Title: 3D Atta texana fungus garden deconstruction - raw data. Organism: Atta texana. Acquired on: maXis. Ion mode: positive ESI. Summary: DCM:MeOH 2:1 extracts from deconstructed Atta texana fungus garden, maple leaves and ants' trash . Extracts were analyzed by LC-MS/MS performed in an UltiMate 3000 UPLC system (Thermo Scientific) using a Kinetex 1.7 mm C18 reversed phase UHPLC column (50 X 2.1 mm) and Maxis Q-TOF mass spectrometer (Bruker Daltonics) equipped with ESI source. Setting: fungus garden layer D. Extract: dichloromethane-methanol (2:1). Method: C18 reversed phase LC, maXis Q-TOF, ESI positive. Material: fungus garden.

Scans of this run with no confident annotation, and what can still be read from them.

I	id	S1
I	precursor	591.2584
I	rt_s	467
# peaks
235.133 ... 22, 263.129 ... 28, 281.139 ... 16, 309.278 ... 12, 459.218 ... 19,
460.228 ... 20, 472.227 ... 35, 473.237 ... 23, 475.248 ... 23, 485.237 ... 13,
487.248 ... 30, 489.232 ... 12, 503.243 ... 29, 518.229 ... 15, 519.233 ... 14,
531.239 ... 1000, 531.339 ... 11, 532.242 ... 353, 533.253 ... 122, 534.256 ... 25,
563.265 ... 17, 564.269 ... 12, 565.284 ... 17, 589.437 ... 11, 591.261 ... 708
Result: Ion C35H35N4O5+, likely [M+H]+ of C35H34N4O5; structure open. This scan alone may not settle the call.
Annotated peaks: 531.239 C33H31N4O3+ loss of C2H4O2; 533.253 C33H33N4O3+ loss of C2H2O2; 591.261 C35H35N4O5+ (precursor)

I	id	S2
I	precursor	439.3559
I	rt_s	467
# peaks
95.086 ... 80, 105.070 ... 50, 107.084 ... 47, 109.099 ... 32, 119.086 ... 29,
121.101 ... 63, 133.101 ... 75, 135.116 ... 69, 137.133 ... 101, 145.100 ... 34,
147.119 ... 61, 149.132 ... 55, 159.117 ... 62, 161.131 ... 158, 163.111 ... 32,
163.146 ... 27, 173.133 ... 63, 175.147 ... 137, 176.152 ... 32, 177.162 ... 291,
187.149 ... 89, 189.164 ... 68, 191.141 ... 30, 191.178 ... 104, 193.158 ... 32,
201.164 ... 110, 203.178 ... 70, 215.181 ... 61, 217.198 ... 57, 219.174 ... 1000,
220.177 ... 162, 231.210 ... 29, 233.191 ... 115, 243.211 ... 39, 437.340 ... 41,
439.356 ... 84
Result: Ion C30H47O2+, likely [M+H]+ of C30H46O2; structure open.
Annotated peaks: 95.086 C7H11+; 105.070 C8H9+; 107.084 C8H11+; 121.101 C9H13+; 133.101 C10H13+; 135.116 C10H15+; 137.133 C10H17+; 149.132 C11H17+; 159.117 C12H15+; 173.133 C13H17+; 175.147 C13H19+; 187.149 C14H19+; 189.164 C14H21+; 191.178 C14H23+; 201.164 C15H21+; 219.174 C15H23O+; 233.191 C16H25O+; 439.356 C30H47O2+ (precursor)

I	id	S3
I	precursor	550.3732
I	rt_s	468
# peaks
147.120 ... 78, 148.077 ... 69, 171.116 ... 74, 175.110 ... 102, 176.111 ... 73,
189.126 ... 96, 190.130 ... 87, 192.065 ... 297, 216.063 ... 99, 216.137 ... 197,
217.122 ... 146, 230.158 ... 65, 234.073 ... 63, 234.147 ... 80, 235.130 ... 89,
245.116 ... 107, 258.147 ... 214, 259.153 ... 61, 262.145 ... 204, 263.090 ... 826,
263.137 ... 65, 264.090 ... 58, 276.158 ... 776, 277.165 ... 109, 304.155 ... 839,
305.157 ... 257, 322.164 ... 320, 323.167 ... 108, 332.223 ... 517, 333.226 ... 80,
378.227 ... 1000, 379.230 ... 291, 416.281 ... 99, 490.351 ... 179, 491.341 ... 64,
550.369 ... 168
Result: Best ion formula, uncertain: C31H52NO7+. This scan alone may not settle the call.
Annotated peaks: 171.116 C13H15+; 192.065 C10H10NO3+; 217.122 C14H17O2+; 258.147 C16H20NO2+; 262.145 C15H20NO3+; 263.090 C14H15O5+; 276.158 C16H22NO3+; 277.165 C13H25O6+; 304.155 C17H22NO4+; 322.164 C17H24NO5+; 332.223 C20H30NO3+; 378.227 C21H32NO5+; 416.281 C25H38NO4+; 490.351 C29H48NO5+ loss of C2H4O2; 550.369 C31H52NO7+ (precursor)

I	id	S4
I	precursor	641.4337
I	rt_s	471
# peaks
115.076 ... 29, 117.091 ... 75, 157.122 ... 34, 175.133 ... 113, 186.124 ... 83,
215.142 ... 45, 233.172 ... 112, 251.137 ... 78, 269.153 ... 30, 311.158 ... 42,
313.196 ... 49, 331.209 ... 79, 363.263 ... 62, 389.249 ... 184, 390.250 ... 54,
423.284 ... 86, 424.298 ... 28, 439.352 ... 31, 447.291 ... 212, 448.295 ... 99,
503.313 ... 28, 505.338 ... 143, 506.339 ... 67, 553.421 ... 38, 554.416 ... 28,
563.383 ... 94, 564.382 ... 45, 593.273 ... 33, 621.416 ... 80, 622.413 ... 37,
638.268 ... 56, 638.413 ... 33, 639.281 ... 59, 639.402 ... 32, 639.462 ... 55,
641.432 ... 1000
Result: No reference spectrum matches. No confident formula. Small ions: 157.122 C9H17O2+, 115.076 C6H11O2+.

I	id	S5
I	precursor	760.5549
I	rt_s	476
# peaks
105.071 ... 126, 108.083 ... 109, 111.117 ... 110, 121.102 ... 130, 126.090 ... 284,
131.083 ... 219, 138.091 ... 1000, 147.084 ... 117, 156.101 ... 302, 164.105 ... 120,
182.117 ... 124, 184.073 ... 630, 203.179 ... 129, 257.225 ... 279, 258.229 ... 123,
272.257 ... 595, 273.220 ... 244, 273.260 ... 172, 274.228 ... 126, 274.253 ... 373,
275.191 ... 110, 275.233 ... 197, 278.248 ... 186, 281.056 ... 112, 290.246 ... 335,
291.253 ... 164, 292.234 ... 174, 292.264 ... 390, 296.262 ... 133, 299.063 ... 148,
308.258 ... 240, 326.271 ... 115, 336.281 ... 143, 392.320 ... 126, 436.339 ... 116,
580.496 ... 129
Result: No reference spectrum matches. No confident formula. Small ions: 111.117 C8H15+.

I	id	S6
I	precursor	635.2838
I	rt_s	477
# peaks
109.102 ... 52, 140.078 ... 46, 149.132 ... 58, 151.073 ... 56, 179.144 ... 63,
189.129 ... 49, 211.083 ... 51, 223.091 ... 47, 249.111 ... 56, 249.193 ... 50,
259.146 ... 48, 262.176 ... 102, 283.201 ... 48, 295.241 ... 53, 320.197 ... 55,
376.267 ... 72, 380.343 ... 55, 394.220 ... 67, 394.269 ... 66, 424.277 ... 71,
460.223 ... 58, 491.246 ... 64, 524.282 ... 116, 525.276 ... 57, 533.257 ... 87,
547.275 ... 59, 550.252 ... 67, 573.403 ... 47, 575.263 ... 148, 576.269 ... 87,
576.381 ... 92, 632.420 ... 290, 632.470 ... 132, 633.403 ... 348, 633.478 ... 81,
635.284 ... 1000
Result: Best ion formula, uncertain: C37H39N4O6+. This scan alone may not settle the call.

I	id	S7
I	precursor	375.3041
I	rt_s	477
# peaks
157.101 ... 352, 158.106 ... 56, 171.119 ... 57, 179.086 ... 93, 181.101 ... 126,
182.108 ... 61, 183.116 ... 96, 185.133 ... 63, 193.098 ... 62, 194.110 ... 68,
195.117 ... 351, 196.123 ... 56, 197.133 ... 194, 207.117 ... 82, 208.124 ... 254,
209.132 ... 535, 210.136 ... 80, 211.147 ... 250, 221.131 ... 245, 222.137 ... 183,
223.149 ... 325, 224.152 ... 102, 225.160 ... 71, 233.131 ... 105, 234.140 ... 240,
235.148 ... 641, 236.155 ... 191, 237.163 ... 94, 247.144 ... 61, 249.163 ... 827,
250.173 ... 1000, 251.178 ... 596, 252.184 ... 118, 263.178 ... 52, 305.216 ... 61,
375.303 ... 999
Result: Best ion formula, uncertain: C28H39+. This scan alone may not settle the call.
Annotated peaks: 157.101 C12H13+; 179.086 C14H11+; 181.101 C14H13+; 183.116 C14H15+; 185.133 C14H17+; 195.117 C15H15+; 197.133 C15H17+; 207.117 C16H15+; 208.124 C16H16+•; 209.132 C16H17+; 223.149 C17H19+; 234.140 C18H18+•; 235.148 C18H19+; 236.155 C18H20+•; 237.163 C18H21+; 249.163 C19H21+; 263.178 C20H23+; 375.303 C28H39+ (precursor)

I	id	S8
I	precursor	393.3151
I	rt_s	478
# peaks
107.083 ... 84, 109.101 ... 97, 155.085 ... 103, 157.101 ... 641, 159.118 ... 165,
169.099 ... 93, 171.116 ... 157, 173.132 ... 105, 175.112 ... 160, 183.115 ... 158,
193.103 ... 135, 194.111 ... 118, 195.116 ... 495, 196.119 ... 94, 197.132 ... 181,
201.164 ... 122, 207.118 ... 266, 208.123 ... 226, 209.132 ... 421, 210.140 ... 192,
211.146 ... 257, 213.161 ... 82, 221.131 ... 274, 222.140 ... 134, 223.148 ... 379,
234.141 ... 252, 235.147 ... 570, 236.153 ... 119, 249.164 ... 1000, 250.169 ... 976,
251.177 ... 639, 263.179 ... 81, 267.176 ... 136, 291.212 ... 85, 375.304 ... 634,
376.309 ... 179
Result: Best ion formula, uncertain: C28H41O+.
Annotated peaks: 109.101 C8H13+; 155.085 C12H11+; 157.101 C12H13+; 159.118 C12H15+; 171.116 C13H15+; 173.132 C13H17+; 175.112 C12H15O+; 195.116 C15H15+; 197.132 C15H17+; 201.164 C15H21+; 207.118 C16H15+; 209.132 C16H17+; 210.140 C16H18+•; 221.131 C17H17+; 222.140 C17H18+•; 223.148 C17H19+; 234.141 C18H18+•; 235.147 C18H19+; 249.164 C19H21+; 263.179 C20H23+; 291.212 C22H27+; 375.304 C28H39+ loss of H2O

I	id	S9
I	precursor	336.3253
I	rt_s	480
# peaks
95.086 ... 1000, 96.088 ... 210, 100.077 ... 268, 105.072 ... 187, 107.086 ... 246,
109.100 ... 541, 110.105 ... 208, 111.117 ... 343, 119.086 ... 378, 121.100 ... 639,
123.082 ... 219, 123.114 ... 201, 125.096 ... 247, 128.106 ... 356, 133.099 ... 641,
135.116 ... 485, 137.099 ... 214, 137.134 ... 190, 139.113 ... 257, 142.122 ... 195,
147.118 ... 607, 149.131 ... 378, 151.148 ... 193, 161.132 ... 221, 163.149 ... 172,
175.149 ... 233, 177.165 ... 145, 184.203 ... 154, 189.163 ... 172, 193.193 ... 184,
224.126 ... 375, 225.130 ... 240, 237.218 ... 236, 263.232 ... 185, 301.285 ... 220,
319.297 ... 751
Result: The ion is C22H42NO+. This scan alone may not settle the call.

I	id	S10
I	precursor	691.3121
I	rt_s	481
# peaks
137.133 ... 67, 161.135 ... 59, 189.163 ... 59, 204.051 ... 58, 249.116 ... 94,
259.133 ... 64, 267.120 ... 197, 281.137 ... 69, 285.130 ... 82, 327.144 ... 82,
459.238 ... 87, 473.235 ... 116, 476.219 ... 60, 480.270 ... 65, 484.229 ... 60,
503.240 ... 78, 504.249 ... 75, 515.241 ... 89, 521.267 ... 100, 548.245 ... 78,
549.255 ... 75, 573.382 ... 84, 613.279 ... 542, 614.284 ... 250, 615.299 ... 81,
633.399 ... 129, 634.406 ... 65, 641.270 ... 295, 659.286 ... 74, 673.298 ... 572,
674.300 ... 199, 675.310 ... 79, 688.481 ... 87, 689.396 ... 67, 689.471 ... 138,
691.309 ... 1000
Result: Best ion formula, uncertain: C40H43N4O7+.
Structure candidates for C40H42N4O7 [M+H]+, most likely first: C=CC1=C(C)C2=NC1=CC1NC(=C(CCC(=O)OC)C1C)C=c1[nH]c(c(C)c1C(=C)O)=CC1=NC(=C2)C2=CC=C(C(=O)OC)C(C(=O)OC)C21C 5%; CCC12CC34CC(C(=O)OC)=C5Nc6ccccc6C56CC[N+]3([O-])C1C1CC3(C(O)C(=O)O)C=CCN5CCC7(c8ccccc8N(C64)C17O2)C53 (in silico) 4%; COC(=O)C1=C2Nc3ccccc3C23CCN2C4C5CC6(C(C)O)C7OC7CN7CCC8(c9ccccc9N9C3C2(C1)CC4(CC(=O)O)OC598)C76 (in silico) 4%; not listed 87%
Annotated peaks: 137.133 C10H17+; 189.163 C14H21+; 249.116 C17H15NO+•; 259.133 C16H19O3+; 267.120 C9H19N2O7+; 285.130 C12H19N3O5+•; 476.219 C27H30N3O5+; 484.229 C34H30NO2+; 503.240 C29H33N3O5+•; 504.249 C29H34N3O5+; 515.241 C32H35O6+; 548.245 C35H34NO5+; 549.255 C38H33N2O2+; 613.279 C38H37N4O4+ loss of C2H6O3; 615.299 C38H39N4O4+ loss of C2H4O3; 659.286 C39H39N4O6+ loss of CH4O; 673.298 C40H41N4O6+ loss of H2O; 691.309 C40H43N4O7+ (precursor)

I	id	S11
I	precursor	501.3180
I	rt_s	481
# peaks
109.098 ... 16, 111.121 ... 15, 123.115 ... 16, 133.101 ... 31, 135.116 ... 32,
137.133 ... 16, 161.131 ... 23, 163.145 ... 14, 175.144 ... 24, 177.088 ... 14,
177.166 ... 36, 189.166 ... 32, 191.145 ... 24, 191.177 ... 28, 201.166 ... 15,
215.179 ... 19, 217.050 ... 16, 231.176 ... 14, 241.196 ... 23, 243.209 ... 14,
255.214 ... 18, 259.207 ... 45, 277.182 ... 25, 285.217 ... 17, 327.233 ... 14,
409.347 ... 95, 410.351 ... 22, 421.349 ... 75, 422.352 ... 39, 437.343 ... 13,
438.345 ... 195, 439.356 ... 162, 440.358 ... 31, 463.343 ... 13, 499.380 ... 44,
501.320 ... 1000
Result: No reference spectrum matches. No confident formula. Small ions: 137.133 C10H17+, 133.101 C10H13+.

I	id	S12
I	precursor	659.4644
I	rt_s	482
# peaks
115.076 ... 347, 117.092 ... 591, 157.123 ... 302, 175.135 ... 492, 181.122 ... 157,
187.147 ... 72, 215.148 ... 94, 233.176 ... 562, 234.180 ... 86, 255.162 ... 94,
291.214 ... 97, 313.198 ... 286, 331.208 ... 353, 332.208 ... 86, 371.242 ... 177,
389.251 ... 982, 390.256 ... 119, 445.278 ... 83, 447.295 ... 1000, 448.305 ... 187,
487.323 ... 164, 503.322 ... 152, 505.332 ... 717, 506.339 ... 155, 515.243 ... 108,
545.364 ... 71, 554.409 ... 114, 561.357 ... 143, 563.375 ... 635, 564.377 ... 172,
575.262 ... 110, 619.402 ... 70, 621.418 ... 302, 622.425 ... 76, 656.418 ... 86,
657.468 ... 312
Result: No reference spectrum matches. No confident formula. Small ions: 157.123 C9H17O2+, 117.092 C6H13O2+, 115.076 C6H11O2+.

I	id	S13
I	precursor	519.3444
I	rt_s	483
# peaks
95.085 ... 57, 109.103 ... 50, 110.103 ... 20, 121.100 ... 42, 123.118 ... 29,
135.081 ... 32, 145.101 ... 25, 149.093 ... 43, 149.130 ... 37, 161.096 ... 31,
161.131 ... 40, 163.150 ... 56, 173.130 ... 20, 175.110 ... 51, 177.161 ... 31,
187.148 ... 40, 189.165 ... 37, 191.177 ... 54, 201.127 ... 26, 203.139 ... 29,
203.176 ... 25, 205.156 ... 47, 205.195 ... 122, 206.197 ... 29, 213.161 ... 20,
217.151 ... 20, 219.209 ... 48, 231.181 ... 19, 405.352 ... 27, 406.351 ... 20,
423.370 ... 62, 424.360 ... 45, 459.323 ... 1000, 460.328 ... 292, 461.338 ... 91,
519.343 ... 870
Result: Best ion formula, uncertain: C32H48NaO4+. This ion alone may not settle the call.
Annotated peaks: 95.085 C7H11+; 149.093 C8H14NaO+; 187.148 C14H19+; 205.156 C12H22NaO+; 205.195 C15H25+; 459.323 C30H44NaO2+ loss of C2H4O2; 461.338 C30H46NaO2+ loss of C2H2O2; 519.343 C32H48NaO4+ (precursor)

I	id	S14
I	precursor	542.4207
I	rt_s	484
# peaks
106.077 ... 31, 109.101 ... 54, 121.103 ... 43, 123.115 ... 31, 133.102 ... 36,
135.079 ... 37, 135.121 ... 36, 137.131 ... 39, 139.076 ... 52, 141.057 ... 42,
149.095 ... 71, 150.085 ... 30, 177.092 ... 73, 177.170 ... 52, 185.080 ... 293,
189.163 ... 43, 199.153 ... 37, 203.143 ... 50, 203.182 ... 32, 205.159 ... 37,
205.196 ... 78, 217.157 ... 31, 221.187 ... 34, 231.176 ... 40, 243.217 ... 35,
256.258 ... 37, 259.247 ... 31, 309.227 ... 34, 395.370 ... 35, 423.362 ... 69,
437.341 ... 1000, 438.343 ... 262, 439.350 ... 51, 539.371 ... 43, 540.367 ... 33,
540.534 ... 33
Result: Best ion formula, uncertain: C34H56NO4+.
Annotated peaks: 109.101 C8H13+; 149.095 C10H13O+; 185.080 C9H13O4+; 189.163 C14H21+; 203.143 C14H19O+; 205.196 C15H25+; 423.362 C30H47O+; 437.341 C30H45O2+

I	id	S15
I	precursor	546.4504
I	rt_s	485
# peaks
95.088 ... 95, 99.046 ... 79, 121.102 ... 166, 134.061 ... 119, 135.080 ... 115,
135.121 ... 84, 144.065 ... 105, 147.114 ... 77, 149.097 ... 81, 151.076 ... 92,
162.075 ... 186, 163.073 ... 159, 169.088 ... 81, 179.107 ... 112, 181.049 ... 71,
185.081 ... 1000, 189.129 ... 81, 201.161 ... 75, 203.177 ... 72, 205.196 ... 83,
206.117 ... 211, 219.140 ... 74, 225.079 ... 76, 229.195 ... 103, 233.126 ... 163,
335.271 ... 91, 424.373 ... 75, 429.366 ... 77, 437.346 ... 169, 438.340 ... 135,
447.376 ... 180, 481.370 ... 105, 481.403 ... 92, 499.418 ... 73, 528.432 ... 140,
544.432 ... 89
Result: Best ion formula, uncertain: C34H60NO4+.
Annotated peaks: 121.102 C9H13+; 135.080 C9H11O+; 144.065 C6H10NO3+; 151.076 C9H11O2+; 162.075 C6H12NO4+; 179.107 C11H15O2+; 181.049 C9H9O4+; 185.081 C9H13O4+; 205.196 C15H25+; 206.117 C12H16NO2+; 229.195 C17H25+; 481.403 C33H53O2+ loss of CH7NO2

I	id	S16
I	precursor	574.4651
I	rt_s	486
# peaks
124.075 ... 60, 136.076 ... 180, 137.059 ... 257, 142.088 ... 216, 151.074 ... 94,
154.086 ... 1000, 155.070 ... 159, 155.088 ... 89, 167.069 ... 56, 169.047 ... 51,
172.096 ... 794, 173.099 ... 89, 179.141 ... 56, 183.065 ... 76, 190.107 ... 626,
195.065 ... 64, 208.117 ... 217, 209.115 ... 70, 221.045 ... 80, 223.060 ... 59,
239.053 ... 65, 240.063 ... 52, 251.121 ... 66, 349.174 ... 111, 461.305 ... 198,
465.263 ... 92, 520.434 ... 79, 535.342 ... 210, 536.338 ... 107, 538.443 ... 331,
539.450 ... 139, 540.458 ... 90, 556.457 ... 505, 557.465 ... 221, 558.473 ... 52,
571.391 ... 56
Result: Best ion formula, uncertain: C32H64NO7+.
Annotated peaks: 124.075 C7H10NO+; 136.076 C8H10NO+; 154.086 C8H12NO2+; 155.070 C8H11O3+; 167.069 C9H11O3+; 172.096 C8H14NO3+; 183.065 C9H11O4+; 190.107 C8H16NO4+; 195.065 C10H11O4+; 208.117 C8H18NO5+; 520.434 C32H58NO4+ loss of 3 H2O; 556.457 C32H62NO6+ loss of H2O
